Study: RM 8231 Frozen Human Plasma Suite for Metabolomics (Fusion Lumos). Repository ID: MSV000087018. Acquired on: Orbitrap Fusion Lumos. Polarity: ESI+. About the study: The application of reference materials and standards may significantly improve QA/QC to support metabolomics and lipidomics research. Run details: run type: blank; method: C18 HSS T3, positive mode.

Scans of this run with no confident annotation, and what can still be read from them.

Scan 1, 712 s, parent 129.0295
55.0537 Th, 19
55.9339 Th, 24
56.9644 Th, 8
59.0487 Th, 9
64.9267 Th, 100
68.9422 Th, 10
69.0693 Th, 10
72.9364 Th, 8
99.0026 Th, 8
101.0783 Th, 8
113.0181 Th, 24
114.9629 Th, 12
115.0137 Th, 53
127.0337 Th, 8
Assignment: Likely magnesium adduct ion: MgC6H5N2+. This scan alone may not settle the call.

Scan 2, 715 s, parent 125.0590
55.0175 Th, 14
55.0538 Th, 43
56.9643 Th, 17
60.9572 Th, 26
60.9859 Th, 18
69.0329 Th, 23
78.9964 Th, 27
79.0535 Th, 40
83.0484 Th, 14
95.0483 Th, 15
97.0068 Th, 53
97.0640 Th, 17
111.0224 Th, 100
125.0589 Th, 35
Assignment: Ion C7H9O2+, likely [M+H]+ of C7H8O2; structure open.

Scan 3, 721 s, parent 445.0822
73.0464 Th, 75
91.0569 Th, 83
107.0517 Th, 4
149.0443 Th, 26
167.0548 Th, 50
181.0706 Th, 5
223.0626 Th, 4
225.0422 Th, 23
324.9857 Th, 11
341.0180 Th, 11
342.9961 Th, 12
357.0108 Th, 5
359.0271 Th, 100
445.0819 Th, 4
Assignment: Reads as siloxane background ion.

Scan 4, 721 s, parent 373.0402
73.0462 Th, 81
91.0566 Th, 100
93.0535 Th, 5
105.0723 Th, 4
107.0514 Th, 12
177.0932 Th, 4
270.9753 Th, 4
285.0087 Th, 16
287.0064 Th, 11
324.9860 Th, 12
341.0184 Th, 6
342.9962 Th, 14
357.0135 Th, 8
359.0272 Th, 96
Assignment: Reads as siloxane background ion.

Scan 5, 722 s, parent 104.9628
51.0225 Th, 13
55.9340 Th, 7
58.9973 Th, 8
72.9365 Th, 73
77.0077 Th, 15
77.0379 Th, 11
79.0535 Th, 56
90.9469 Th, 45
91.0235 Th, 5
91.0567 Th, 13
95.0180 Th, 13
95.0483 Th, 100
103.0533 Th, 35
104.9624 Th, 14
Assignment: Neutral losses: CH4O to 72.9365.

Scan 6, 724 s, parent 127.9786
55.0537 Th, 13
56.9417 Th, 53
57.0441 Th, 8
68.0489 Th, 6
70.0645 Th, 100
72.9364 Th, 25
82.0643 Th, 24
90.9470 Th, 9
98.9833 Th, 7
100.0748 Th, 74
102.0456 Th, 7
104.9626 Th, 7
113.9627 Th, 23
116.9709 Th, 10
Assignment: Unassigned.

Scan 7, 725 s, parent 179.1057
57.0694 Th, 19 <C4H9+>
79.0535 Th, 18 <C6H7+>
81.0692 Th, 20 <C6H9+>
91.0534 Th, 44 <C7H7+>
105.0690 Th, 47 <C8H9+>
119.0844 Th, 21 <C9H11+>
133.0637 Th, 20 <C9H9O+>
133.1001 Th, 28 <C10H13+>
137.0952 Th, 22 <C9H13O+>
147.0430 Th, 52
161.0588 Th, 41
165.0536 Th, 100
169.0336 Th, 23
179.1055 Th, 25 <C11H15O2+ precursor>
Assignment: Composition C11H15O2+; not identified further. May be an in-source fragment.

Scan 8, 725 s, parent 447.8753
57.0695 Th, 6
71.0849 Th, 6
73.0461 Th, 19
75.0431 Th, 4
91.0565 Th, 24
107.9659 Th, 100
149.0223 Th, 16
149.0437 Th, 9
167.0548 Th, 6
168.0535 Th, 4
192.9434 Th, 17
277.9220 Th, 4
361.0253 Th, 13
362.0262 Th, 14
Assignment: By mass alone: 71.0849 C5H11+, 57.0695 C4H9+.

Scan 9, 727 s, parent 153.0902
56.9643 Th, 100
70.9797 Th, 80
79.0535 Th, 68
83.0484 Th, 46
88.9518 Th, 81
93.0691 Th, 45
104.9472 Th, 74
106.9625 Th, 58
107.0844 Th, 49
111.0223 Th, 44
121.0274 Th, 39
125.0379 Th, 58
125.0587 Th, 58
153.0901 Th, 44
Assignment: Ion C9H13O2+, likely [M+H]+ of C9H12O2; structure open.

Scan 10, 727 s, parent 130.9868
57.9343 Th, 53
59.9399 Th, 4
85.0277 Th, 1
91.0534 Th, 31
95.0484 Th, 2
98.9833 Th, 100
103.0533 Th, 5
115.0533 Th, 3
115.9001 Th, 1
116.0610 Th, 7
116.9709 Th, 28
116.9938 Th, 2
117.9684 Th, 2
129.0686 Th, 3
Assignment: Reads as inorganic or metal-containing ion.

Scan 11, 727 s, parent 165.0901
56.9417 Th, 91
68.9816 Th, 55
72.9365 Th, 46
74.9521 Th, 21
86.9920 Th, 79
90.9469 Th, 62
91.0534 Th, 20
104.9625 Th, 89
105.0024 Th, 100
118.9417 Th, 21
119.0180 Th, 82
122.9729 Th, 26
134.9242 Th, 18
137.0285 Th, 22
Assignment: Ion formula probably C10H13O2+. Much of the strong signal is not assigned to this ion.

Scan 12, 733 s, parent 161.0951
55.0174 Th, 21 <C3H3O+>
79.0535 Th, 29 <C6H7+>
91.0534 Th, 32 <C7H7+>
95.0483 Th, 17 <C6H7O+>
105.0690 Th, 100 <C8H9+>
113.0180 Th, 23
115.0136 Th, 82
115.0382 Th, 17
119.0845 Th, 30 <C9H11+>
127.0335 Th, 20
128.0612 Th, 17 <C10H8+•>
130.9236 Th, 18
133.1002 Th, 38 <C10H13+>
161.0949 Th, 67 <C11H13O+ precursor>
Assignment: Ion formula probably C11H13O+. This scan alone may not settle the call.

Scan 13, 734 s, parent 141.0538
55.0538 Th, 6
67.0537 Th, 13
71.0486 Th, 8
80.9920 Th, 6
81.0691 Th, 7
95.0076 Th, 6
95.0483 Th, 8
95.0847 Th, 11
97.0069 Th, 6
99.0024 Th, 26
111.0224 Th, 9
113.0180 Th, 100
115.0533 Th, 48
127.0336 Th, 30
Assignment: Neutral losses: C2H2O3 to 67.0537. By mass alone: 81.0691 C6H9+, 71.0486 C4H7O+, 67.0537 C5H7+, 55.0538 C4H7+.

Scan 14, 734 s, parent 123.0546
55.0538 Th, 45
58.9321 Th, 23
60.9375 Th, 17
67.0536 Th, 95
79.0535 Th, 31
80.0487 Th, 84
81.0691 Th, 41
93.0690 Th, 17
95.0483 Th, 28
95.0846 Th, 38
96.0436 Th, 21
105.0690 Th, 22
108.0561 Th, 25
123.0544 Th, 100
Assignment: Likely Nicotinamide, NC(=O)c1cccnc1 (C6H6N2O, [M+H]+).

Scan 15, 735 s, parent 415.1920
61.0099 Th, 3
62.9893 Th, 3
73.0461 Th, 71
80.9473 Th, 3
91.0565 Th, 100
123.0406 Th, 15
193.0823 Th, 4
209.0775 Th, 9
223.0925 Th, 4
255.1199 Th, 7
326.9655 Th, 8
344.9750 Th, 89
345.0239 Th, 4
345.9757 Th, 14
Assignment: Ion formula probably C18H32NaO9+. Another ion of the same compound would help confirm this. Much of the strong signal is not assigned to this ion.

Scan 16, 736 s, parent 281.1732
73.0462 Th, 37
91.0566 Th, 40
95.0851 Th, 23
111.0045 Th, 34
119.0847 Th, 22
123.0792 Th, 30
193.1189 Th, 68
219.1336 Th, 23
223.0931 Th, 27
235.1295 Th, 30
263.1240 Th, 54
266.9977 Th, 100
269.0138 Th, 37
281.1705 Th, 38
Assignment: Ion formula probably C16H25O4+.

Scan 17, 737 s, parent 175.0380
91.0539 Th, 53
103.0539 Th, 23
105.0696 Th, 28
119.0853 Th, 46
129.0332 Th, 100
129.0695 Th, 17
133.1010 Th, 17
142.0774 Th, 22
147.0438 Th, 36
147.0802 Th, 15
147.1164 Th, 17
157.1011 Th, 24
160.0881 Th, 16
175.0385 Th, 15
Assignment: Ion C10H7O3+, likely [M+H]+ of C10H6O3; structure open.

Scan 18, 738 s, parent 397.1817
123.0408 Th, 100 <C5H8NaO2+>
142.9374 Th, 91
173.0949 Th, 33 <C12H13O+>
181.0821 Th, 53 <C8H14NaO3+>
193.0824 Th, 52 <C9H14NaO3+>
197.0779 Th, 42 <C8H14NaO4+>
197.1139 Th, 36 <C9H18NaO3+>
209.0773 Th, 40 <C9H14NaO4+>
211.0925 Th, 33 <C9H16NaO4+>
251.1229 Th, 32 <C12H20NaO4+>
255.1545 Th, 54 <C12H24NaO4+>
267.1177 Th, 52 <C12H20NaO5+>
311.2193 Th, 49
325.1608 Th, 32
Assignment: Ion formula probably C18H30NaO8+.
Chance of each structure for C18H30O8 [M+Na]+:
- tetraethyl hexane-1,1,6,6-tetracarboxylate, CCOC(=O)C(CCCCC(C(=O)OCC)C(=O)OCC)C(=O)OCC, p=0.10
- none of these, p=0.90

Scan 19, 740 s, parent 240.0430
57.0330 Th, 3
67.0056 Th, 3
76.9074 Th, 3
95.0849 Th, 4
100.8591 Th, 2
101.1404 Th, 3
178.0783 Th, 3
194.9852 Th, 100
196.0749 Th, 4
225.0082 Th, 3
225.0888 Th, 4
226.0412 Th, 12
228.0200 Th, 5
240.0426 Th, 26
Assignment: Formula candidates: C9H10N3O3S+, score 0.28. Neutral losses: C2H7N to 194.9852.

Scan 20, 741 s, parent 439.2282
57.0692 Th, 57 <C4H9+>
95.0845 Th, 32 <C7H11+>
123.0406 Th, 63 <C5H8NaO2+>
137.0571 Th, 33 <C6H10NaO2+>
181.0816 Th, 55 <C8H14NaO3+>
195.0975 Th, 64 <C9H16NaO3+>
209.0766 Th, 80 <C9H14NaO4+>
267.1186 Th, 76 <C12H20NaO5+>
293.1339 Th, 30 <C14H22NaO5+>
325.1597 Th, 34 <C15H26NaO6+>
327.0750 Th, 39
381.1848 Th, 47 <C18H30NaO7+>
383.1385 Th, 28
421.1813 Th, 100
Assignment: Ion C21H36NaO8+, likely [M+Na]+ of C21H36O8; structure open.

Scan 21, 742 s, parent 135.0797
56.9643 Th, 100
58.9421 Th, 28
70.9797 Th, 91
79.0535 Th, 82 <C6H7+>
84.9589 Th, 34
88.9899 Th, 50
91.0534 Th, 97 <C7H7+>
93.0691 Th, 35 <C7H9+>
95.0483 Th, 57 <C6H7O+>
105.0690 Th, 30 <C8H9+>
107.0000 Th, 38
107.0483 Th, 52 <C7H7O+>
107.0847 Th, 43 <C8H11+>
135.0794 Th, 81 <C9H11O+ precursor>
Assignment: Composition C9H11O+; not identified further. Another ion of the same compound would help confirm this.

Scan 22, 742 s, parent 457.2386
123.0408 Th, 100 <C5H8NaO2+>
137.0568 Th, 37 <C6H10NaO2+>
181.0822 Th, 70 <C8H14NaO3+>
193.0831 Th, 46
195.0985 Th, 58 <C9H16NaO3+>
197.0766 Th, 36 <C8H14NaO4+>
209.0769 Th, 50 <C9H14NaO4+>
237.1080 Th, 29 <C11H18NaO4+>
251.1242 Th, 40 <C12H20NaO4+>
253.1396 Th, 34 <C12H22NaO4+>
267.1197 Th, 57
269.1340 Th, 31 <C12H22NaO5+>
325.1603 Th, 93 <C15H26NaO6+>
439.2061 Th, 48
Assignment: Ion formula probably C21H38NaO9+. Another ion of the same compound would help confirm this.

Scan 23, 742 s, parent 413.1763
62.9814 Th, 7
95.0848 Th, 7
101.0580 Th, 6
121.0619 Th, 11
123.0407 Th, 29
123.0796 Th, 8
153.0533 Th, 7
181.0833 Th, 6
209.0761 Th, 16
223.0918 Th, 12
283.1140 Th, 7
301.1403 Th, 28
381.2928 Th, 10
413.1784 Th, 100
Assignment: Formula candidates: C18H30NaO9+, score 0.43. By mass alone: 123.0796 C8H11O+, 95.0848 C7H11+.

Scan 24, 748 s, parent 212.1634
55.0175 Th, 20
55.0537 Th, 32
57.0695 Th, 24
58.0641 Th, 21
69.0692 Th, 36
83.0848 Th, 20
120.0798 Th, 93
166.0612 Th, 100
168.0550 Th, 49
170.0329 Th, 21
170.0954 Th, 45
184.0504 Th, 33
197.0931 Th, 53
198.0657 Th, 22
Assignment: Ion formula probably C12H22NO2+.

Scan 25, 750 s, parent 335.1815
84.9589 Th, 9
95.0847 Th, 3 <C7H11+>
103.0381 Th, 3 <C4H7O3+>
107.0849 Th, 3 <C8H11+>
121.1005 Th, 3 <C9H13+>
123.0792 Th, 6 <C8H11O+>
145.1012 Th, 3
235.1285 Th, 3 <C12H20NaO3+>
237.1082 Th, 8 <C11H18NaO4+>
275.1602 Th, 6 <C15H24NaO3+>
277.1398 Th, 21
289.1776 Th, 4
317.1703 Th, 4 <C17H26NaO4+>
335.1815 Th, 100 <C17H28NaO5+ precursor>
Assignment: [M+Na]+ of C17H28O5; best candidate, uncertain: Arteether, CCOC1OC2OC3(C)CCC4C(C)CCC(C1C)C24OO3.
Chance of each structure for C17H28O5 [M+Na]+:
- Arteether, CCOC1OC2OC3(C)CCC4C(C)CCC(C1C)C24OO3, p=0.57
- none of these, p=0.43

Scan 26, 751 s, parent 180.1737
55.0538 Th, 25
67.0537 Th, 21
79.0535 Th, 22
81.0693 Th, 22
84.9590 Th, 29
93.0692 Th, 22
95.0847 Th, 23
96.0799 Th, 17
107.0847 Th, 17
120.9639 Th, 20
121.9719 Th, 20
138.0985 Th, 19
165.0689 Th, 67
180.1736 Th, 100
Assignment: Composition C12H22N+; not identified further. May be an in-source fragment.

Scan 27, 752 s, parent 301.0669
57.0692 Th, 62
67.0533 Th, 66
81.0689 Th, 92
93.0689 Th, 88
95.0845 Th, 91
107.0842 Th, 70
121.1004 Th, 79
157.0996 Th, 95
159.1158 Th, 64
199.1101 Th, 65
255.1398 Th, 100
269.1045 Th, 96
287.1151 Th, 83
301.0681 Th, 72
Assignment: Ion formula probably C14H14NaO6+.

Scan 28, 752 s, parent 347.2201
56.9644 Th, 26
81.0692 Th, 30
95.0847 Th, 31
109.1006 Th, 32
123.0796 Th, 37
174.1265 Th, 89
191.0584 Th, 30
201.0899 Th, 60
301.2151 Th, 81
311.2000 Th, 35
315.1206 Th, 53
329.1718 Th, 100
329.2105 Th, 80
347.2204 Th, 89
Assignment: Composition C21H31O4+; not identified further.

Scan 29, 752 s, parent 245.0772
55.0538 Th, 15 <C4H7+>
69.0692 Th, 13 <C5H9+>
81.0690 Th, 14 <C6H9+>
93.0693 Th, 13 <C7H9+>
107.0846 Th, 15 <C8H11+>
119.0846 Th, 15 <C9H11+>
143.0847 Th, 19 <C11H11+>
157.1004 Th, 16
171.0131 Th, 21
171.0794 Th, 28 <C12H11O+>
171.1158 Th, 16
185.1313 Th, 14
201.0234 Th, 32
245.0773 Th, 100 <C12H14NaO4+ precursor>
Assignment: Ion C12H14NaO4+, likely [M+Na]+ of C12H14O4; structure open. Another ion of the same compound would help confirm this.
